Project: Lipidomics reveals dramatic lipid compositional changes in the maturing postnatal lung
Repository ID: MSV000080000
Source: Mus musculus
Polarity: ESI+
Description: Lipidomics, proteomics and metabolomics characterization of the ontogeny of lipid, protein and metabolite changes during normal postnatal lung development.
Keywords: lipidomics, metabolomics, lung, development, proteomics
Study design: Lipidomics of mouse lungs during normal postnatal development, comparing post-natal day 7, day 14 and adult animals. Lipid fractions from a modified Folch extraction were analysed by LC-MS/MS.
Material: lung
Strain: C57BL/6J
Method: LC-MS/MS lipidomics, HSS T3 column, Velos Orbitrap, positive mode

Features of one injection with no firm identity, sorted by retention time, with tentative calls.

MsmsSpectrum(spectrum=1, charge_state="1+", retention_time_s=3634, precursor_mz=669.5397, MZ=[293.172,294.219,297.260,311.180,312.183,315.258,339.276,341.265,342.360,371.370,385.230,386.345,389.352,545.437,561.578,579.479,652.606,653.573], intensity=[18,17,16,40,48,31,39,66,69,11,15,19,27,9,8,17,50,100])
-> The ion is C43H73O5+. This scan alone may not settle the call. Much of the strong signal is not assigned to this ion.

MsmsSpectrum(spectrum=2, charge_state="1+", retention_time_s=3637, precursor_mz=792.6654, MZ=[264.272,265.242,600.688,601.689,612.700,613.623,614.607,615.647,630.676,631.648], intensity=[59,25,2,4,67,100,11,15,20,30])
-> Likely formula C48H91NO8 ([M+H-H2O]+, ion C48H90NO7+).

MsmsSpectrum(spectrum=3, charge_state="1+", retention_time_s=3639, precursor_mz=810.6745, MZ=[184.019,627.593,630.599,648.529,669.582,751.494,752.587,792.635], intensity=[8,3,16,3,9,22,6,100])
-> Tentative composition C48H92NO8+. Much of the strong signal is not assigned to this ion.

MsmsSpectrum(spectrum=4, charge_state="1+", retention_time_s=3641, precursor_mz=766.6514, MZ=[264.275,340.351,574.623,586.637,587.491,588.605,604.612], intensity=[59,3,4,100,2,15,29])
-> Likely formula C46H89NO8 ([M+H-H2O]+, ion C46H88NO7+). This scan alone may not settle the call. (p = 0.92)

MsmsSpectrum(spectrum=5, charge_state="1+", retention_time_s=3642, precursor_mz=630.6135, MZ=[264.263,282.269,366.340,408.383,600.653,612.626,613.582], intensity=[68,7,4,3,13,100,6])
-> Tentative composition C42H80NO2+. Much of the strong signal is not assigned to this ion.

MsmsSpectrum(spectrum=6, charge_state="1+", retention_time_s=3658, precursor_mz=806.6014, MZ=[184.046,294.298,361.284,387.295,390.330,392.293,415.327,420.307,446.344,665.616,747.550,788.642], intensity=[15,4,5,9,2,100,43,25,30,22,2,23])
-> Tentative composition C47H85NO7P+. Class: Glycerophospholipids. (p = 0.76)

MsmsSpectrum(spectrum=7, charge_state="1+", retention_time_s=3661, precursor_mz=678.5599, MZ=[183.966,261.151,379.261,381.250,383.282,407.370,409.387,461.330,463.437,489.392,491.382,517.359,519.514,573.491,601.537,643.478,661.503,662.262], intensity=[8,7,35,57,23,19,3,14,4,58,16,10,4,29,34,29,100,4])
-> Tentative composition C41H76NO6+. This scan alone may not settle the call.

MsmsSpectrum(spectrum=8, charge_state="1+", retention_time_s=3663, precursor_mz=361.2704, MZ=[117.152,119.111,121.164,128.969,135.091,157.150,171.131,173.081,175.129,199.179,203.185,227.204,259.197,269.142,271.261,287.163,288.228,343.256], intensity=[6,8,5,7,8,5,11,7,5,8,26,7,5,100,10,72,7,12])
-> The ion is C23H37O3+. This scan alone may not settle the call. Much of the strong signal is not assigned to this ion.

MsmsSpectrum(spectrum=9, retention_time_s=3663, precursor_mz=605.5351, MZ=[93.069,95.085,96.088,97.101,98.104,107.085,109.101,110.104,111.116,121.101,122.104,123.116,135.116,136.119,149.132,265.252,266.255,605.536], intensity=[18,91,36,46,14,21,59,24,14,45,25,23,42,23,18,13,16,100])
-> Tentative composition C39H71O4+.

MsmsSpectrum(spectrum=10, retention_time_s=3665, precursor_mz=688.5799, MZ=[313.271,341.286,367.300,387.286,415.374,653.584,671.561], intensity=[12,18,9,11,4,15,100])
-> Likely formula C43H74O5 ([M+NH4]+, ion C43H78NO5+). This scan alone may not settle the call. (p = 0.93)

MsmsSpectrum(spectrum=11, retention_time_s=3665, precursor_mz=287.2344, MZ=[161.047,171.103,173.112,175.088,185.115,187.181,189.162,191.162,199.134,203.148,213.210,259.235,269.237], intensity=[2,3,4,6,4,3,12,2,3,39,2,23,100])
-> The ion is C20H31O+. This scan alone may not settle the call. Much of the strong signal is not assigned to this ion.

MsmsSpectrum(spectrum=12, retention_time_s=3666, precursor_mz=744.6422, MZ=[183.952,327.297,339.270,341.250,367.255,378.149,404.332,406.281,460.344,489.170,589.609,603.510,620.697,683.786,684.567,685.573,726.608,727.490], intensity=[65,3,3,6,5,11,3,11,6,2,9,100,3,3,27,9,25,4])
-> Tentative composition C47H86NO5+. This scan alone may not settle the call. Much of the strong signal is not assigned to this ion.

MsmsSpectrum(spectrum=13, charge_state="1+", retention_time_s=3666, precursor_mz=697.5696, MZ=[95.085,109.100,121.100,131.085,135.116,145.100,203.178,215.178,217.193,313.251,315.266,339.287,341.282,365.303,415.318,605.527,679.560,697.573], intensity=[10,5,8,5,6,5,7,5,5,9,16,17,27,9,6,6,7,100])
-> Losses from the precursor: H2O to 679.560. Likely formula C45H76O5 ([M+H]+, ion C45H77O5+). (p = 0.77)

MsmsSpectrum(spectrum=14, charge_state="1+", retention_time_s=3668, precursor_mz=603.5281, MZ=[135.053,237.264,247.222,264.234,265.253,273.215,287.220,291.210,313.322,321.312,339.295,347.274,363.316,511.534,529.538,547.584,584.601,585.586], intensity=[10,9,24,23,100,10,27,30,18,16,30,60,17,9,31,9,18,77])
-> The ion is C39H71O4+. This scan alone may not settle the call.

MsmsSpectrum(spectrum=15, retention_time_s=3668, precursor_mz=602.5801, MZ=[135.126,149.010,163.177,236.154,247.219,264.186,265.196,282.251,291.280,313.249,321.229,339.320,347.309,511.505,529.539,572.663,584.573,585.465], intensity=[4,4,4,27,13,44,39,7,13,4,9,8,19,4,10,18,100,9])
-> Losses from the precursor: H2O to 584.573. The ion is C40H76NO2+. This scan alone may not settle the call.
